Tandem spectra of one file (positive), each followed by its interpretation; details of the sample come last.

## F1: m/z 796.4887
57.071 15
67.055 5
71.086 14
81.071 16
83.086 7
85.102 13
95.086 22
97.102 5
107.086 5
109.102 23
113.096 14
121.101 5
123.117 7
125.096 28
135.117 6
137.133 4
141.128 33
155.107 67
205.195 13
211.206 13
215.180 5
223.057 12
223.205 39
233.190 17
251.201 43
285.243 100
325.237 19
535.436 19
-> Low-mass fragments fit 155.107 C9H15O2+, 141.128 C9H17O+, 135.117 C10H15+, 125.096 C8H13O+, 123.117 C9H15+, 121.101 C9H13+, 113.096 C7H13O+, 109.102 C8H13+, 97.102 C7H13+, 95.086 C7H11+, 85.102 C6H13+, 83.086 C6H11+, 81.071 C6H9+, 71.086 C5H11+, 57.071 C4H9+.

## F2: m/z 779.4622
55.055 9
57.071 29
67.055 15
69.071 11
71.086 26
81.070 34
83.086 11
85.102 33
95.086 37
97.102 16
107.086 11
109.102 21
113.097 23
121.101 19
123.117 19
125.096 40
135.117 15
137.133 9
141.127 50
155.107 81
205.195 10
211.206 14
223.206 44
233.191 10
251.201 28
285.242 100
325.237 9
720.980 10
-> Low-mass fragments fit 141.127 C9H17O+, 137.133 C10H17+, 135.117 C10H15+, 125.096 C8H13O+, 123.117 C9H15+, 121.101 C9H13+, 113.097 C7H13O+, 109.102 C8H13+, 107.086 C8H11+, 97.102 C7H13+, 95.086 C7H11+, 85.102 C6H13+, 83.086 C6H11+, 81.070 C6H9+, 71.086 C5H11+, 69.071 C5H9+, 57.071 C4H9+.

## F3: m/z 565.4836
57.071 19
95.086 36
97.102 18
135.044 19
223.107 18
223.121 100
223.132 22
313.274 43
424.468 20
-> Best ion formula, uncertain: C35H65O5+. Another ion of the same compound would help confirm this.

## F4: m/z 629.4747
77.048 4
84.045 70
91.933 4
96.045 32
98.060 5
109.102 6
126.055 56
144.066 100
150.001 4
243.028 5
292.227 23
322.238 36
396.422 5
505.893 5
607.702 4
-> Tentative formulas, best first: C34H65N2O8+ 0.14. Low-mass fragments fit 144.066 C6H10NO3+, 126.055 C6H8NO2+, 109.102 C8H13+, 96.045 C5H6NO+, 84.045 C4H6NO+.

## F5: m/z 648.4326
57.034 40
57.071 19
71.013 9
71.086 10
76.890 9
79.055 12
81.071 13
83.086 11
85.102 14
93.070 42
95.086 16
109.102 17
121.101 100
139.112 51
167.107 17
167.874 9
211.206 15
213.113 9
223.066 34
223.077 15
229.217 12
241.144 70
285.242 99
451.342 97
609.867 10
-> Low-mass fragments fit 139.112 C9H15O+, 121.101 C9H13+, 109.102 C8H13+, 95.086 C7H11+, 93.070 C7H9+, 85.102 C6H13+, 83.086 C6H11+, 81.071 C6H9+, 79.055 C6H7+, 71.086 C5H11+, 71.013 C3H3O2+.

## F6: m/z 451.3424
54.975 7
57.034 59 C3H5O+
57.071 73 C4H9+
67.055 40 C5H7+
69.071 14 C5H9+
71.086 67 C5H11+
79.055 71 C6H7+
81.071 63 C6H9+
83.086 49 C6H11+
85.102 53 C6H13+
93.071 93 C7H9+
95.086 100 C7H11+
97.102 10 C7H13+
109.102 37 C8H13+
111.117 8 C8H15+
121.102 68 C9H13+
123.117 10 C9H15+
132.918 7
172.159 7
-> Best ion formula, uncertain: C27H47O5+.

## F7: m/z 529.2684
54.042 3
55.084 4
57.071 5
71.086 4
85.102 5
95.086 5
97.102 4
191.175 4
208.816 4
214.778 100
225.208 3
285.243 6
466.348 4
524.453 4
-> Best ion formula, uncertain: C23H45O11S+. Another ion of the same compound would help confirm this. Some main peaks are unassigned, so the spectrum may be mixed.

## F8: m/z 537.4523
57.071 45 C4H9+
67.055 51 C5H7+
69.071 39 C5H9+
71.086 30 C5H11+
73.029 46 C3H5O2+
81.071 48 C6H9+
83.086 52 C6H11+
95.086 100 C7H11+
109.029 55 C6H5O2+
111.044 40 C6H7O2+
120.973 26
121.102 28 C9H13+
123.117 40 C9H15+
132.996 33
135.117 28 C10H15+
137.919 26
157.895 27
163.946 30
207.175 26 C14H23O+
285.243 42 C17H33O3+
289.216 26 C19H29O2+
300.792 29
309.243 46 C19H33O3+
350.722 28
427.683 27
486.915 27
511.125 32
-> Best ion formula, uncertain: C33H61O5+. (p = 0.57).

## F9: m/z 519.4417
55.055 9 C4H7+
57.071 51 C4H9+
67.055 49 C5H7+
69.071 22 C5H9+
71.086 42 C5H11+
79.055 10 C6H7+
81.071 71 C6H9+
83.086 13 C6H11+
85.102 28 C6H13+
91.055 4
93.070 16 C7H9+
95.086 100 C7H11+
97.102 11 C7H13+
107.086 9 C8H11+
109.102 50 C8H13+
111.117 8 C8H15+
121.101 18 C9H13+
123.117 25 C9H15+
133.102 10 C10H13+
135.117 17 C10H15+
137.132 5 C10H17+
147.117 8 C11H15+
149.133 7 C11H17+
175.148 4
217.195 4 C16H25+
221.210 4
221.222 14
235.205 5
-> Best ion formula, uncertain: C33H59O4+.

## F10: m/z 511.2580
55.019 16 C3H3O+
57.034 14 C3H5O+
57.071 100 C4H9+
67.055 24 C5H7+
69.034 32 C4H5O+
69.071 29 C5H9+
71.086 80 C5H11+
73.029 79 C3H5O2+
81.034 18 C5H5O+
81.071 40 C6H9+
83.086 17 C6H11+
85.029 54 C4H5O2+
85.102 55 C6H13+
95.086 80 C7H11+
97.029 20 C5H5O2+
97.102 20 C7H13+
99.045 33 C5H7O2+
109.029 93 C6H5O2+
109.102 48 C8H13+
111.044 85 C6H7O2+
111.117 16 C8H15+
123.117 16 C9H15+
127.039 62 C6H7O3+
132.996 54 C4H5O3S+
172.991 16 C6H5O4S+
191.001 45 C6H7O5S+
211.206 27 C14H27O+
285.243 29 C17H33O3+
-> Probably SQMG 14:0, C23H44O11S, as [M+H-H2O]+. (p = 0.75).

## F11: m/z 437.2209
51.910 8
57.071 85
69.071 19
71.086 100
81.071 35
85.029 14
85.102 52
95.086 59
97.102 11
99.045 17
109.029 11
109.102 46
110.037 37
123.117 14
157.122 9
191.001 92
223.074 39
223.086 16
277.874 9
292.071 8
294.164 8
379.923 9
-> Low-mass fragments fit 123.117 C9H15+, 109.102 C8H13+, 109.029 C6H5O2+, 99.045 C5H7O2+, 97.102 C7H13+, 95.086 C7H11+, 85.102 C6H13+, 85.029 C4H5O2+, 81.071 C6H9+, 71.086 C5H11+, 69.071 C5H9+, 57.071 C4H9+.

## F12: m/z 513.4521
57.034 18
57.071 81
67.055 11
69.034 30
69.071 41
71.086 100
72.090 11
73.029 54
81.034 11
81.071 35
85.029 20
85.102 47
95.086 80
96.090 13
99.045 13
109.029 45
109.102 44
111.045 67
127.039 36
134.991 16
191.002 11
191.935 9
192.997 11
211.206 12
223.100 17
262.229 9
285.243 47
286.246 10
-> Low-mass fragments fit 127.039 C6H7O3+, 111.045 C6H7O2+, 109.102 C8H13+, 109.029 C6H5O2+, 99.045 C5H7O2+, 95.086 C7H11+, 85.102 C6H13+, 85.029 C4H5O2+, 81.071 C6H9+, 81.034 C5H5O+, 71.086 C5H11+, 69.071 C5H9+, 67.055 C5H7+.

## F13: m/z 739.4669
57.071 66 C4H9+
58.905 13
67.055 15 C5H7+
69.071 21 C5H9+
71.086 30 C5H11+
77.018 14
81.071 21 C6H9+
83.086 30 C6H11+
85.102 57 C6H13+
95.086 63 C7H11+
97.102 14 C7H13+
108.049 14
109.029 15 C6H5O2+
109.102 32 C8H13+
123.117 25 C9H15+
164.902 13
176.815 14
211.206 19 C14H27O+
221.120 13
260.292 13
278.274 15
285.242 100
292.003 15
333.878 14
474.466 13
530.416 15 C34H58O2S+•
720.906 46
-> Best ion formula, uncertain: C37H71O12S+. (p = 0.75).

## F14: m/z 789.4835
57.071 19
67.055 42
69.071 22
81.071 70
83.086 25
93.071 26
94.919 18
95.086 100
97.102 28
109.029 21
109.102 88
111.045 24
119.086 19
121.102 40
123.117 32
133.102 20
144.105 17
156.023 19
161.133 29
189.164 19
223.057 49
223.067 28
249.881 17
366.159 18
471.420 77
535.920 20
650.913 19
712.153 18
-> Low-mass fragments fit 161.133 C12H17+, 133.102 C10H13+, 123.117 C9H15+, 121.102 C9H13+, 119.086 C9H11+, 111.045 C6H7O2+, 109.102 C8H13+, 109.029 C6H5O2+, 97.102 C7H13+, 95.086 C7H11+, 93.071 C7H9+, 83.086 C6H11+, 81.071 C6H9+, 69.071 C5H9+, 67.055 C5H7+.

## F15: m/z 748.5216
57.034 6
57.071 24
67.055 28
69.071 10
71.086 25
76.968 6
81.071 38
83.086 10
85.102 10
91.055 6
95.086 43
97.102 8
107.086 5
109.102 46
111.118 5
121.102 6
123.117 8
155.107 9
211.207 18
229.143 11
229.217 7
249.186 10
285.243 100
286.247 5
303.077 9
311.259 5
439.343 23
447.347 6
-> Tentative formulas, best first: C39H74NO12+ 0.51. Under C39H74NO12+: main product ions: 439.343 C26H47O5+, 311.259 C19H35O3+, 285.243 C17H33O3+, 249.186 C16H25O2+, 229.217 C14H29O2+, 229.143 C12H21O4+, 211.207 C14H27O+, 155.107 C9H15O2+, 123.117 C9H15+, 121.102 C9H13+, 111.118 C8H15+, 109.102 C8H13+, 107.086 C8H11+, 97.102 C7H13+, 95.086 C7H11+, 91.055 C7H7+, 85.102 C6H13+, 83.086 C6H11+, 81.071 C6H9+, 71.086 C5H11+, 69.071 C5H9+, 67.055 C5H7+, 57.071 C4H9+, 57.034 C3H5O+.

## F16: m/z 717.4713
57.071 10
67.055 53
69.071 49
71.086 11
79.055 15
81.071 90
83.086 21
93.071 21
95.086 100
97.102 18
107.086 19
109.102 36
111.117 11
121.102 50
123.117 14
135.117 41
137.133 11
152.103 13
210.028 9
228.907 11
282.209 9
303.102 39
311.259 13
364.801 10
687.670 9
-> Low-mass fragments fit 137.133 C10H17+, 135.117 C10H15+, 123.117 C9H15+, 121.102 C9H13+, 111.117 C8H15+, 109.102 C8H13+, 107.086 C8H11+, 97.102 C7H13+, 95.086 C7H11+, 93.071 C7H9+, 83.086 C6H11+, 81.071 C6H9+, 79.055 C6H7+, 69.071 C5H9+, 67.055 C5H7+.

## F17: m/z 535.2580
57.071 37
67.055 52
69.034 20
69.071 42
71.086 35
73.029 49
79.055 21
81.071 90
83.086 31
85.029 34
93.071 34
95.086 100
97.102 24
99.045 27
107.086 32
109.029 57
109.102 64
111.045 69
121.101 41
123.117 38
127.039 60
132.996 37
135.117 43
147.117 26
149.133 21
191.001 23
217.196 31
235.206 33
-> Low-mass fragments fit 149.133 C11H17+, 147.117 C11H15+, 135.117 C10H15+, 127.039 C6H7O3+, 123.117 C9H15+, 121.101 C9H13+, 111.045 C6H7O2+, 109.102 C8H13+, 109.029 C6H5O2+, 107.086 C8H11+, 99.045 C5H7O2+, 97.102 C7H13+, 95.086 C7H11+, 93.071 C7H9+, 85.029 C4H5O2+, 83.086 C6H11+, 81.071 C6H9+, 79.055 C6H7+, 73.029 C3H5O2+, 71.086 C5H11+.

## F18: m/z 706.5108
66.994 5
67.055 9 C5H7+
81.070 5 C6H9+
95.086 22 C7H11+
105.134 5
109.102 7 C8H13+
128.101 5
132.101 5
137.133 5 C10H17+
229.216 6
281.211 21
285.243 100 C17H33O3+
363.271 6
393.358 6
698.228 6
-> Best ion formula, uncertain: C37H72NO11+. (p = 0.61).
Candidates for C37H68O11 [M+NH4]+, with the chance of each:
CCCCCCCCCCCCCC(=O)OCC(COC1OC(C(=O)O)C(O)C(O)C1O)OC(=O)CCCCCCCCCCCCC, p=0.16
CCCCCCCCCCCCCCC(=O)OCC(COC1OC(C(=O)O)C(O)C(O)C1O)OC(=O)CCCCCCCCCCCC, p=0.04
other, p=0.80

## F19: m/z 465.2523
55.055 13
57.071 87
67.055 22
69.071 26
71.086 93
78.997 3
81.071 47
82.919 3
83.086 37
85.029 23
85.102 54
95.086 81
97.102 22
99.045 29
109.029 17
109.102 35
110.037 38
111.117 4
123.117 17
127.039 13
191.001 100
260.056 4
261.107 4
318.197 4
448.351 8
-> Low-mass fragments fit 127.039 C6H7O3+, 123.117 C9H15+, 109.102 C8H13+, 109.029 C6H5O2+, 99.045 C5H7O2+, 97.102 C7H13+, 95.086 C7H11+, 85.102 C6H13+, 85.029 C4H5O2+, 83.086 C6H11+, 81.071 C6H9+, 71.086 C5H11+, 69.071 C5H9+, 67.055 C5H7+.
